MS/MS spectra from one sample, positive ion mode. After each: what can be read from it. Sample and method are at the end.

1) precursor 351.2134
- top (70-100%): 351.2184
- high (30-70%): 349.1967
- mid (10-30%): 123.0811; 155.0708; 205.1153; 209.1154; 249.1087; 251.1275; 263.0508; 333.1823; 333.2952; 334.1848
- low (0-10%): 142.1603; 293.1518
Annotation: Tentative composition C20H31O5+. This scan alone may not settle the call. tR 214 s.

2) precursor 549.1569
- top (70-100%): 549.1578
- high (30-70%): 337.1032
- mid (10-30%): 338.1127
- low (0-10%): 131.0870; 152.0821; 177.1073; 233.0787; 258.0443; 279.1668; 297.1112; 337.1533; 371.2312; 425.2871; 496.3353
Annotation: Tentative composition C24H30NaO13+. This scan alone may not settle the call. tR 196 s.

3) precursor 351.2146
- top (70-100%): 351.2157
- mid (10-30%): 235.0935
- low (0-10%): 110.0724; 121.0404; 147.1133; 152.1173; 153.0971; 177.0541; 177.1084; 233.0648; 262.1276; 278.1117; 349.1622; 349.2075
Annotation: Tentative composition C20H31O5+. This scan alone may not settle the call. tR 207 s.

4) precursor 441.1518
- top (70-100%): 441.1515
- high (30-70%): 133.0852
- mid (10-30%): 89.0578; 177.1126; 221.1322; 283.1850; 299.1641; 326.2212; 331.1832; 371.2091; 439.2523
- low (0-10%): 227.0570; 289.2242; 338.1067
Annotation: Tentative composition C22H26NaO8+. This scan alone may not settle the call. tR 218 s.

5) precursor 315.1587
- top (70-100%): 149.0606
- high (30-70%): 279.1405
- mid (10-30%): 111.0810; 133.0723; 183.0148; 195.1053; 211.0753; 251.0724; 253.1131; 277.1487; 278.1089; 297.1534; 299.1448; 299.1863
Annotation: Main product ions: 211.0753 C14H11O2+, 149.0606 C9H9O2+. Likely formula C19H22O4 ([M+H]+, ion C19H23O4+). Some main peaks are unassigned, so the spectrum may be mixed. tR 200 s.

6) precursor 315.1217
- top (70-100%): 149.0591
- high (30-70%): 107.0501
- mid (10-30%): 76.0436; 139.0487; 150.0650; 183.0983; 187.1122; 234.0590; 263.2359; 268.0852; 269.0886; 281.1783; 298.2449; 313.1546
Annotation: Tentative composition C18H19O5+. tR 209 s.

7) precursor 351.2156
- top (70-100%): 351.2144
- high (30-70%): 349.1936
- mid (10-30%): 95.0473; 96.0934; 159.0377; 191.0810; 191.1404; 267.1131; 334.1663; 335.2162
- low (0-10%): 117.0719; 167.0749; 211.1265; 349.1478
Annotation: Tentative composition C20H31O5+. This scan alone may not settle the call. tR 210 s.

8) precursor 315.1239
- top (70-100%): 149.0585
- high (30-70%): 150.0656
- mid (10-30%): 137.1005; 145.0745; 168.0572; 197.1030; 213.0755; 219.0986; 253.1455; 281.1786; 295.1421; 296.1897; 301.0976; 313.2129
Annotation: Tentative composition C18H19O5+. This scan alone may not settle the call. Some main peaks are unassigned, so the spectrum may be mixed. tR 213 s.

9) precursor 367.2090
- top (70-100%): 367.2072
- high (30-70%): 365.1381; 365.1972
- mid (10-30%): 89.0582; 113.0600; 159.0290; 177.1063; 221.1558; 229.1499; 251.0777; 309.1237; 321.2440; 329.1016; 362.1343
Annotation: Tentative composition C18H32NaO6+. This scan alone may not settle the call. Some main peaks are unassigned, so the spectrum may be mixed. tR 210 s.

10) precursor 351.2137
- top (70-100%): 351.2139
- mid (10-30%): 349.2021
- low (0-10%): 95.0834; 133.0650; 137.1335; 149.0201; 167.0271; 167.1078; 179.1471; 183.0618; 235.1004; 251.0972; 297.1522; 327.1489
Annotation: Tentative composition C20H31O5+. This scan alone may not settle the call. tR 204 s.

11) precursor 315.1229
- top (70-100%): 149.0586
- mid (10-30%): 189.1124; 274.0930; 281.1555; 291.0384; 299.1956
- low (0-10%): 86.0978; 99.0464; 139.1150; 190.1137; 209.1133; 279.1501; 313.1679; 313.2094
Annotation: Likely formula C18H18O5 ([M+H]+, ion C18H19O5+). This scan alone may not settle the call. tR 218 s.
Candidates for C18H18O5 [M+H]+, with the chance of each: Diethylene glycol dibenzoate, O=C(OCCOCCOC(=O)c1ccccc1)c1ccccc1 (31%); other (69%)

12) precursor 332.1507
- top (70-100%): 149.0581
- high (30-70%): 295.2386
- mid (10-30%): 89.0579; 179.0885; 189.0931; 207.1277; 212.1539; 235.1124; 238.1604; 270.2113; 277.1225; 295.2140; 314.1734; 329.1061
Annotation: Tentative composition C18H22NO5+. This scan alone may not settle the call. tR 212 s.

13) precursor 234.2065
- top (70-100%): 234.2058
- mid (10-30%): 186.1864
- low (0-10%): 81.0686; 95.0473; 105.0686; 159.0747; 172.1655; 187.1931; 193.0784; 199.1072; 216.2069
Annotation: Composition C12H28NO3+; not identified further. This scan alone may not settle the call. tR 205 s.

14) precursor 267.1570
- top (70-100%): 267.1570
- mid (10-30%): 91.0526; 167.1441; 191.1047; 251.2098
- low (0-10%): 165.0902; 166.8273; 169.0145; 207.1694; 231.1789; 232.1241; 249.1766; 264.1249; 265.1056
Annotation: Composition C15H23O4+; not identified further. This scan alone may not settle the call. tR 211 s.

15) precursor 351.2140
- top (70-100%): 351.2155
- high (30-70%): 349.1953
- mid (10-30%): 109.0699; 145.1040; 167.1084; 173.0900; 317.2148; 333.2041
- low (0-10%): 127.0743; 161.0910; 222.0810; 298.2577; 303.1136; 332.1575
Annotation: Precursor loses H2O to 333.2041. Tentative composition C20H31O5+. This scan alone may not settle the call. tR 219 s.

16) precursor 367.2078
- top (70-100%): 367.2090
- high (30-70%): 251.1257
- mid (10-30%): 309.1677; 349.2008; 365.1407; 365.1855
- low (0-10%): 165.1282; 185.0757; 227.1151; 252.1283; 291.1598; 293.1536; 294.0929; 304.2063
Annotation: Fragments: 251.1257 C12H20NaO4+, 165.1282 C11H17O+. Tentative composition C18H32NaO6+. tR 201 s.

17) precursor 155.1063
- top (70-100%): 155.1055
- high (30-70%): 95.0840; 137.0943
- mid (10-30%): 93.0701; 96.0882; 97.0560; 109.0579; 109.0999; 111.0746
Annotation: Precursor loses CH2O2 to 109.0999, C2H4O2 to 95.0840. Composition C9H15O2+; not identified further. This scan alone may not settle the call. tR 213 s.

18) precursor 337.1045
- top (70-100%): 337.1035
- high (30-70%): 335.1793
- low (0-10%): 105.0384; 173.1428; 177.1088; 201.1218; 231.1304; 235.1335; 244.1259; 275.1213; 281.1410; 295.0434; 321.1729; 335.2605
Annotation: Tentative composition C18H18NaO5+. Another ion of the same compound would help confirm this. tR 206 s.

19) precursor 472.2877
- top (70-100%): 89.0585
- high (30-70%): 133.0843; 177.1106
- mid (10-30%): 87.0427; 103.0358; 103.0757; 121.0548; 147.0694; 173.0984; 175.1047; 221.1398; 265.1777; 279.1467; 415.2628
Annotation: Small ions: 89.0585 C4H9O2+, 87.0427 C4H7O2+. Often a marker: 89.0585 (polyethylene glycol unit); isomers are possible. tR 205 s.

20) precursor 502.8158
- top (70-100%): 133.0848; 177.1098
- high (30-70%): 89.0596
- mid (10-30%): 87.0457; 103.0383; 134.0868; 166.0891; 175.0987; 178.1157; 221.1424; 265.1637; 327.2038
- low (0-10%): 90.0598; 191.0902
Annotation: Small ions: 103.0383 C4H7O3+, 89.0596 C4H9O2+. Often a marker: 89.0596 (polyethylene glycol unit); isomers are possible. tR 206 s.

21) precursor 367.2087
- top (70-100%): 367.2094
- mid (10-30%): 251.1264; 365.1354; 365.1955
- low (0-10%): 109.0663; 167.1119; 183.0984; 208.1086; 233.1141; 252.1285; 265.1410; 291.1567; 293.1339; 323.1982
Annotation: Tentative composition C18H32NaO6+. This scan alone may not settle the call. tR 203 s.

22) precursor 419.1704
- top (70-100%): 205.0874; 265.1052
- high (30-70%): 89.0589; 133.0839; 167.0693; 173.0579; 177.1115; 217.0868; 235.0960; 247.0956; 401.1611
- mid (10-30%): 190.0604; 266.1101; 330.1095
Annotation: Precursor loses H2O to 401.1611. Composition C22H27O8+; not identified further. tR 219 s.

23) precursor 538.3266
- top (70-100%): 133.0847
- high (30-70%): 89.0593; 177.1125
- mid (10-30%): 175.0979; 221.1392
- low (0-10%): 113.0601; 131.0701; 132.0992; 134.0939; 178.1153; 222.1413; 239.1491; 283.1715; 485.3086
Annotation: Small ions: 89.0593 C4H9O2+. Often a marker: 89.0593 (polyethylene glycol unit); isomers are possible. tR 211 s.

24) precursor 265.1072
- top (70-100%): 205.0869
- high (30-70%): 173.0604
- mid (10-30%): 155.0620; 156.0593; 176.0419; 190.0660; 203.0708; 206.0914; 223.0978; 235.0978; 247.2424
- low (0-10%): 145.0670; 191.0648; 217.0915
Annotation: Precursor loses CH2O to 235.0978, C2H2O to 223.0978, C2H4O2 to 205.0869. Composition C14H17O5+; not identified further. This scan alone may not settle the call. tR 217 s.
Candidates for C14H16O5 [M+H]+, with the chance of each: COC(=O)C1=C(O)CCc2c1ccc(OC)c2OC (12%); 2-(3,4-dimethoxyphenyl)-4-methoxy-2,3-dihydropyran-6-one, COC1=CC(=O)OC(c2ccc(OC)c(OC)c2)C1 (3%); other (85%)

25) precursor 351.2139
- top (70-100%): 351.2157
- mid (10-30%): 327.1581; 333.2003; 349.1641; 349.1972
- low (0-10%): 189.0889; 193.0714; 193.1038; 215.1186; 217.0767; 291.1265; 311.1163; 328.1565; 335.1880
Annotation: Tentative composition C20H31O5+. This scan alone may not settle the call. tR 211 s.

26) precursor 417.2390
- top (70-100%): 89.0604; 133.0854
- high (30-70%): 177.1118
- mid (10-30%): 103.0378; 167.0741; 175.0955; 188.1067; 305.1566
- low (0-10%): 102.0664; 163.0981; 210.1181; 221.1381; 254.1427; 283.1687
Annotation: Small ions: 103.0378 C4H7O3+, 89.0604 C4H9O2+. Often a marker: 89.0604 (polyethylene glycol unit); isomers are possible. tR 195 s.

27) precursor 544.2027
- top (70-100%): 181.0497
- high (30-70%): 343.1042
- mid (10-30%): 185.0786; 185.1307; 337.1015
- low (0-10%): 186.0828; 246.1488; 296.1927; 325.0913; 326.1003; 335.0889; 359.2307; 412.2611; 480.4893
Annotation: Tentative composition C24H34NO13+. tR 195 s.

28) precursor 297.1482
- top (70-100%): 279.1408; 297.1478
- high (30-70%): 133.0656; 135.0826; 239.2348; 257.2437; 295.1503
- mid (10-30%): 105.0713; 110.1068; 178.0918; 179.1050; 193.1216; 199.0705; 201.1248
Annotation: Likely formula C19H20O3 ([M+H]+, ion C19H21O3+). Some main peaks are unassigned, so the spectrum may be mixed. tR 200 s.

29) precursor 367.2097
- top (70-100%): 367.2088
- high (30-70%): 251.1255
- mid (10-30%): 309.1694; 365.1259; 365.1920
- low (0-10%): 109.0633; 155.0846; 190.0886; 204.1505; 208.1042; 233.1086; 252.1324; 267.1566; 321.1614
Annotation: Tentative composition C18H32NaO6+. This scan alone may not settle the call. tR 204 s.

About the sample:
Species: Homo sapiens
Mass spectrometer: maXis
Study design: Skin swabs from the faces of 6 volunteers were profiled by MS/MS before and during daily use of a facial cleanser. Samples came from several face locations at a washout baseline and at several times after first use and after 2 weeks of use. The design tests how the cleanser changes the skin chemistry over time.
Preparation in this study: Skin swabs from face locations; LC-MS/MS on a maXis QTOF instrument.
Run details: time: day 1, 4 hours after first use; treatment: Colgate facial cleanser; material: facial skin swab
Dataset: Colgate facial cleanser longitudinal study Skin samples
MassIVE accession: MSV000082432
